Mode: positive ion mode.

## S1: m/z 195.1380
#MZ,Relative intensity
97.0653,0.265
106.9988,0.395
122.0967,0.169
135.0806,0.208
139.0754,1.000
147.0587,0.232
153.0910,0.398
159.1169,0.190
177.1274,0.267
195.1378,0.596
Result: C12H19O2+; most likely C12H18O2 as [M+H]+. No structure assigned. Retention time: 4.7 min.
Peaks:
195.1378 C12H19O2+ (precursor)
177.1274 C12H17O+ loss of H2O
159.1169 C12H15+ loss of 2 H2O
153.0910 C9H13O2+ loss of C3H6
139.0754 C8H11O2+ loss of C4H8
135.0806 C9H11O+ loss of C3H8O
97.0653 C6H9O+ loss of C6H10O

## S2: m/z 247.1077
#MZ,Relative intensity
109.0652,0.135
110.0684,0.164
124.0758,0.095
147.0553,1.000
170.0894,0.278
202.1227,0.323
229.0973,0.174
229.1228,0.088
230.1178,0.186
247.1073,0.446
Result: C13H15N2O3+; most likely C13H14N2O3 as [M+H]+. No structure assigned. Retention time: 5.0 min.
Peaks:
247.1073 C13H15N2O3+ (precursor)
229.0973 C13H13N2O2+ loss of H2O
147.0553 C8H7N2O+
124.0758 C7H10NO+
109.0652 C7H9O+

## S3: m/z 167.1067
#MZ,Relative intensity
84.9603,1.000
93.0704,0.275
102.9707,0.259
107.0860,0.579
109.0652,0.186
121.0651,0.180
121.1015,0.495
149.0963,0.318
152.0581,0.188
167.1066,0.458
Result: Ion formula C10H15O2+; adduct and structure open. Retention time: 5.2 min.
Peaks:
167.1066 C10H15O2+ (precursor)
149.0963 C10H13O+ loss of H2O
121.0651 C8H9O+ loss of C2H6O
109.0652 C7H9O+ loss of C3H6O
107.0860 C8H11+ loss of C2H4O2
93.0704 C7H9+ loss of C3H6O2

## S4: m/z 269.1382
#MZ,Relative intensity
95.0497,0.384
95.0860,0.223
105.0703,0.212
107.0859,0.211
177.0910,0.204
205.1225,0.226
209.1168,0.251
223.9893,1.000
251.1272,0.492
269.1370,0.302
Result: Ion formula C14H21O5+; adduct and structure open. Retention time: 5.3 min.
Peaks:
269.1370 C14H21O5+ (precursor)
251.1272 C14H19O4+ loss of H2O
209.1168 C12H17O3+ loss of C2H4O2
205.1225 C13H17O2+ loss of CH2O2 + H2O
177.0910 C11H13O2+ loss of C3H8O3
107.0859 C8H11+
105.0703 C8H9+
95.0860 C7H11+
95.0497 C6H7O+

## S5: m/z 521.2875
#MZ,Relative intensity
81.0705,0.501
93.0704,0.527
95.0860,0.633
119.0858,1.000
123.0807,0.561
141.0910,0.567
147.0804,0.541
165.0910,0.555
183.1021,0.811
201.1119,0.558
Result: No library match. Ranked ion formulas (unconfirmed): C25H46O9P+, score 0.70; C30H42NaO6+, score 0.09. If right, neutral C25H45O9P, [M+H]+. Assuming C25H46O9P+: assigned ions: 201.1119 C10H17O4+, 183.1021 C10H15O3+, 165.0910 C10H13O2+, 147.0804 C10H11O+, 141.0910 C8H13O2+, 123.0807 C8H11O+, 119.0858 C9H11+, 95.0860 C7H11+, 93.0704 C7H9+, 81.0705 C6H9+. Retention time: 7.7 min.

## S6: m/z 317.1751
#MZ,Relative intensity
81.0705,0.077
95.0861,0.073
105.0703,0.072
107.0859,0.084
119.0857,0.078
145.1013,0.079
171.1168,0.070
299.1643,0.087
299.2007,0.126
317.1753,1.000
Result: Ion formula C19H25O4+; adduct and structure open. Retention time: 8.0 min.
Peaks:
317.1753 C19H25O4+ (precursor)
299.1643 C19H23O3+ loss of H2O
171.1168 C13H15+
119.0857 C9H11+
107.0859 C8H11+
105.0703 C8H9+
95.0861 C7H11+
81.0705 C6H9+

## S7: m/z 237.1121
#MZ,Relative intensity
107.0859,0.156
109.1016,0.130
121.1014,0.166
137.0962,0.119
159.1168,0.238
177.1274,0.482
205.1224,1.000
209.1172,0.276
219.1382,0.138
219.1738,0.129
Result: Ion formula C13H17O4+; adduct and structure open. Retention time: 9.2 min.
Peaks:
209.1172 C12H17O3+ loss of CO
159.1168 C12H15+ loss of CH2O4
137.0962 C9H13O+
109.1016 C8H13+
107.0859 C8H11+

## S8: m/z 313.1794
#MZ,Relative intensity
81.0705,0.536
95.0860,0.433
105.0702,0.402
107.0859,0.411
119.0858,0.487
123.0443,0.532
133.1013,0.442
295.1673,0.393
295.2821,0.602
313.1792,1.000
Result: Ion formula C20H25O3+; adduct and structure open. Retention time: 9.9 min.
Peaks:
313.1792 C20H25O3+ (precursor)
123.0443 C7H7O2+
119.0858 C9H11+
107.0859 C8H11+
105.0702 C8H9+
95.0860 C7H11+
81.0705 C6H9+

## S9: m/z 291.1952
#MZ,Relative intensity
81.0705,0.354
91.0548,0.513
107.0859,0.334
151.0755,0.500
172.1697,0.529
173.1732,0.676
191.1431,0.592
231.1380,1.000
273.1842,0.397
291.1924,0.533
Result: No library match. Formula: undetermined. Mass differences fit H2O to 273.1842. Small ions: 172.1697 C10H22NO+, 107.0859 C8H11+, 91.0548 C7H7+, 81.0705 C6H9+. Retention time: 9.9 min.

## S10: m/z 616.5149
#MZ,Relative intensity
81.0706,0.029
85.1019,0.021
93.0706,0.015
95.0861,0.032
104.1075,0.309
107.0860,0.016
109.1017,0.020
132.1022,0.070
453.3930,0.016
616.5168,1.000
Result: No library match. Ranked ion formulas (unconfirmed): C35H70NO7+, score 0.82. Assuming C35H70NO7+: assigned ions: 453.3930 C28H53O4+, 109.1017 C8H13+, 107.0860 C8H11+, 95.0861 C7H11+, 93.0706 C7H9+, 85.1019 C6H13+, 81.0706 C6H9+. Retention time: 10.7 min.

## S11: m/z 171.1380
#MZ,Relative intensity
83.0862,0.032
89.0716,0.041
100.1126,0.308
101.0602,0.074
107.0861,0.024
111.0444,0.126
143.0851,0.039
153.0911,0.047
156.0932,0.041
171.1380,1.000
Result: C10H19O2+; most likely C10H18O2 as [M+H]+. No structure assigned. Retention time: 11.1 min.

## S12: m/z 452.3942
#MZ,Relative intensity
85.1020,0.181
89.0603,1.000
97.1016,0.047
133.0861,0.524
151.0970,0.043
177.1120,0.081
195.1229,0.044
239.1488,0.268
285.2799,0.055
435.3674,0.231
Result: [M+NH4]+ of C24H50O6; probably CCCCCCCCCCCCCCOCCOCCOCCOCCOCCO or a near isomer. Likely class: Organooxygen compounds. Retention time: 11.3 min.
Peaks:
435.3674 C24H51O6+ loss of NH3
239.1488 C10H23O6+
195.1229 C8H19O5+
151.0970 C6H15O4+
97.1016 C7H13+
85.1020 C6H13+
Ranked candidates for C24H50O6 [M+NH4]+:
0.73 CCCCCCCCCCCCCCOCCOCCOCCOCCOCCO
0.27 something else

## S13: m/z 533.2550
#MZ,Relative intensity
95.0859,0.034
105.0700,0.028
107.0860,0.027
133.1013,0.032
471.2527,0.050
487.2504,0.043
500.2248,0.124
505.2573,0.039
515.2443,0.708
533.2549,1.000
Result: C33H33N4O3+; most likely C33H32N4O3 as [M+H]+. No structure assigned. Likely class: Tetrapyrroles and derivatives. Retention time: 11.3 min.
Peaks:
533.2549 C33H33N4O3+ (precursor)
515.2443 C33H31N4O2+ loss of H2O
487.2504 C32H31N4O+ loss of CH2O2
95.0859 C7H11+

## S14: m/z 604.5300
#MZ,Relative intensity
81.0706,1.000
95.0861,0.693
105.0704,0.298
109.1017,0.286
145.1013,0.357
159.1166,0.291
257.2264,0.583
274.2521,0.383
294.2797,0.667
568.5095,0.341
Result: Tentatively the lipid Cer 38:4;O3 (C38H69NO4, [M+H]+). Retention time: 12.3 min.
Peaks:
568.5095 C38H66NO2+ loss of 2 H2O
294.2797 C19H36NO+
257.2264 C19H29+
159.1166 C12H15+
109.1017 C8H13+
105.0704 C8H9+
95.0861 C7H11+
81.0706 C6H9+

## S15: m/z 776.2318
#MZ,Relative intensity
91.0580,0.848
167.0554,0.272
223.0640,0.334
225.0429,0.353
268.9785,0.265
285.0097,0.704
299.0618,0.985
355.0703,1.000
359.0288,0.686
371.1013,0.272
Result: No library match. Formula: undetermined. Retention time: 12.4 min.

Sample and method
Source given for the study: environmental samples
MS platform: Q Exactive
Material: seawater dissolved organic matter
Method: DDA acquisition, positive mode
Title: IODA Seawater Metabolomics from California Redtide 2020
Tags: DOM, Redtide, California, IODA, DDA, LC-MS/MS
